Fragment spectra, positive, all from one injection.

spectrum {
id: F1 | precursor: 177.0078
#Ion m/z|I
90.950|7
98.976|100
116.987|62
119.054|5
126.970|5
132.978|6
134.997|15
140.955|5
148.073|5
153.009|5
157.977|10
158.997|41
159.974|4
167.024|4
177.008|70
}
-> Likely inorganic or metal-containing ion. (p = 0.80). tR 2.9 min.

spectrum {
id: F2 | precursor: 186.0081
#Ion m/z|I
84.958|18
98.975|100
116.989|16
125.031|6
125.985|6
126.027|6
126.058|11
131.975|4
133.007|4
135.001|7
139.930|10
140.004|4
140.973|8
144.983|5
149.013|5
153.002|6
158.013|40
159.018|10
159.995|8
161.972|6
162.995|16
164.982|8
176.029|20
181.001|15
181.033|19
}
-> Likely calcium adduct ion: CaC6H7N2ONa+. A better scan would help confirm this. (p = 0.89). tR 2.9 min.

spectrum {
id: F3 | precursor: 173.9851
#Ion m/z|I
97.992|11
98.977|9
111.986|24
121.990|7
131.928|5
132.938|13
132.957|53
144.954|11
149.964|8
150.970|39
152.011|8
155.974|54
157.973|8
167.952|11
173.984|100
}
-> Likely inorganic or metal-containing ion. (p = 0.80). tR 3.0 min.

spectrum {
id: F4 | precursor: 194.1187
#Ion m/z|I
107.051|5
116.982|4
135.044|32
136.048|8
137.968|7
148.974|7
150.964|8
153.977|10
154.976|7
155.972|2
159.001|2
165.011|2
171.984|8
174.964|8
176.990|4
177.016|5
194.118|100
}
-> Tentative composition C11H16NO2+. A better scan would help confirm this. tR 3.0 min.

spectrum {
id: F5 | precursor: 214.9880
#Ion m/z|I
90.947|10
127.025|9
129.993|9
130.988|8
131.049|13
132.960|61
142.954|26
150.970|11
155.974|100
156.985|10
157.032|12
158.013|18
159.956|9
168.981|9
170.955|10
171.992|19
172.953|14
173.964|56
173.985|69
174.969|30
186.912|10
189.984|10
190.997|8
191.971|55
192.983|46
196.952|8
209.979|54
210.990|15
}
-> Likely inorganic or metal-containing ion. (p = 0.80). tR 3.0 min.

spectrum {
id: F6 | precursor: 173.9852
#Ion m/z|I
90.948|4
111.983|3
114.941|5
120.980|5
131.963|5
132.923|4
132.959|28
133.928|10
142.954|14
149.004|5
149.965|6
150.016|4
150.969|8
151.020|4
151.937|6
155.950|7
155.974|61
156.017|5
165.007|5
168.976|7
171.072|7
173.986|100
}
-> Tentative composition C5H4NO4S+. (p = 0.70). tR 3.0 min.
Peaks: m/z 173.986 C5H4NO4S+ (precursor); m/z 132.959 C3HO4S+ (C2H3N lost)

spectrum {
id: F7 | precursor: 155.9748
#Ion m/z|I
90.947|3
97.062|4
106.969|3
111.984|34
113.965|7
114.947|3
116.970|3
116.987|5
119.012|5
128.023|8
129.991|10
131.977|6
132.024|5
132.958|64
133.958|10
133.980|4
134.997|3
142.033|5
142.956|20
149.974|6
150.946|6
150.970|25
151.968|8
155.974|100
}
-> Likely inorganic or metal-containing ion. (p = 0.80). tR 3.1 min.

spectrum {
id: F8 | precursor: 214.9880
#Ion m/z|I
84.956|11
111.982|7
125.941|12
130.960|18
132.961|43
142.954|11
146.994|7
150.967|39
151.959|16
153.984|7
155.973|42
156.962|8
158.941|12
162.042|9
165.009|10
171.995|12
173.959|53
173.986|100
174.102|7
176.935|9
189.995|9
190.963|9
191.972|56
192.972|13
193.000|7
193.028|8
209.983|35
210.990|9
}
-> Likely inorganic or metal-containing ion. A better scan would help confirm this. (p = 0.73). tR 3.1 min.

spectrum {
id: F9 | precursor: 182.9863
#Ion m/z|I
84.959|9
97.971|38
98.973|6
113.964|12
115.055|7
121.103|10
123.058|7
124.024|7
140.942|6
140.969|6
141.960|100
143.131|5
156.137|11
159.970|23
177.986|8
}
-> Likely iron adduct ion: FeC5H7N2O2+. (p = 0.70). tR 3.1 min.

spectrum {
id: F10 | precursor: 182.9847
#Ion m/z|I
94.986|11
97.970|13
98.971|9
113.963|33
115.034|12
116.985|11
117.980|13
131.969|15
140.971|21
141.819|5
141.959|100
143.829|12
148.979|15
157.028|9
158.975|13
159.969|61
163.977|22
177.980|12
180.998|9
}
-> Likely inorganic or metal-containing ion. (p = 0.80). tR 3.4 min.

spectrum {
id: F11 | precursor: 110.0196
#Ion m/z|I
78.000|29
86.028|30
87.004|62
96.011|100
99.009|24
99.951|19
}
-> Likely magnesium adduct ion: MgC2H7O2Na+. A better scan would help confirm this. (p = 0.77). tR 3.4 min.

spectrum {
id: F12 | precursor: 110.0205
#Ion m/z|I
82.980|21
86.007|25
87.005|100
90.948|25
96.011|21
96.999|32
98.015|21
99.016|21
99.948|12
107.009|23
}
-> Likely magnesium adduct ion: MgC2H4N3O+. A better scan would help confirm this. (p = 0.90). tR 3.6 min.

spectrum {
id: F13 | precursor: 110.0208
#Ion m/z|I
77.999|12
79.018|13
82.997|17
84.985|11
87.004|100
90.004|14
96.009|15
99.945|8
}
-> Likely magnesium adduct ion: MgC2H4N3O+. A better scan would help confirm this. (p = 0.90). tR 3.7 min.

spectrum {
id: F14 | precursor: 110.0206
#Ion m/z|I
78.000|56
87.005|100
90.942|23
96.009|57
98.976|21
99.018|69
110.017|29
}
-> Likely magnesium adduct ion: MgC2H4N3O+. A better scan would help confirm this. (p = 0.87). tR 3.7 min.

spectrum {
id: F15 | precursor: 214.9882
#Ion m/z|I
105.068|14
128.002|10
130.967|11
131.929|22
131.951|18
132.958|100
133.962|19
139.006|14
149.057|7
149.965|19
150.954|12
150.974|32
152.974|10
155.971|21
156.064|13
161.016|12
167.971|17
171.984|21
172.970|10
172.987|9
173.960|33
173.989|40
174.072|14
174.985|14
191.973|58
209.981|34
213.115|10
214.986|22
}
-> Likely inorganic or metal-containing ion. A better scan would help confirm this. (p = 0.75). tR 3.7 min.

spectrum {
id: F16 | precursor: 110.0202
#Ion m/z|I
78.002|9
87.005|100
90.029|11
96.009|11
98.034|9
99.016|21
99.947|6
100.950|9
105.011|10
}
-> Likely magnesium adduct ion: MgC2H4N3O+. A better scan would help confirm this. (p = 0.89). tR 3.8 min.

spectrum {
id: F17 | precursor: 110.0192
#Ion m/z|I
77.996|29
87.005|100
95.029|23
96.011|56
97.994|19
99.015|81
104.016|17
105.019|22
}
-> Likely magnesium adduct ion: MgC2H7O2Na+. (p = 0.81). tR 3.9 min.

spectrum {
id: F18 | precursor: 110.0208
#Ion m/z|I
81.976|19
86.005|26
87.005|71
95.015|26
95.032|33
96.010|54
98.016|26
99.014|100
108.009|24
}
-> Likely magnesium adduct ion: MgC2H4N3O+. A better scan would help confirm this. (p = 0.88). tR 4.0 min.

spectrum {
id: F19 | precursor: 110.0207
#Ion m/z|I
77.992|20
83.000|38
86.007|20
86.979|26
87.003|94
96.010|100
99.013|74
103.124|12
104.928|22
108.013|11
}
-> Likely magnesium adduct ion: MgC2H4N3O+. A better scan would help confirm this. (p = 0.89). tR 4.0 min.

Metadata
Mass spectrometer: maXis
Run type: pooled QC
Dataset: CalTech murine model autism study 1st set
